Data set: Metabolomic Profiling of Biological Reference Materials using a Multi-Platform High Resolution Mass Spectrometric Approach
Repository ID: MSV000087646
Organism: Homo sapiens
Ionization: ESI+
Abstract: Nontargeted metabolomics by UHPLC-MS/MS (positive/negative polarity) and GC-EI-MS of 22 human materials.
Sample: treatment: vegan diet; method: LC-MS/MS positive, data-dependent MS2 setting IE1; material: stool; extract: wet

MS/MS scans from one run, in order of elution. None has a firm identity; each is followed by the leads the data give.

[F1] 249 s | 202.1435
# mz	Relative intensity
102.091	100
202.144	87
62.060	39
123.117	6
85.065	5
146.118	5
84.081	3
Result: Composition C10H20NO3+; not identified further. A better scan would help confirm this.
Annotated peaks: m/z 202.144 C10H20NO3+ precursor; m/z 146.118 C7H16NO2+ loss of C3H4O; m/z 123.117 C9H15+ loss of CH5NO3; m/z 102.091 C5H12NO+; m/z 85.065 C5H9O+; m/z 62.060 C2H8NO+

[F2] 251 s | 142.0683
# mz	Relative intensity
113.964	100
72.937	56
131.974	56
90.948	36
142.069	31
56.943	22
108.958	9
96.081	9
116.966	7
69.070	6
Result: Ion formula probably C7H12NS+. Some main peaks are unassigned, so the spectrum may be mixed.

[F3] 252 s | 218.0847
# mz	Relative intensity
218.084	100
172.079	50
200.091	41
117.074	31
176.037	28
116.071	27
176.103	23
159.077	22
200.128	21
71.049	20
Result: Neutral losses: C3H6 to 176.037, CH2O2 to 172.079. Fragments with one fitting formula: 116.071 C5H10NO2+, 71.049 C4H7O+. No formula scored well. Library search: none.
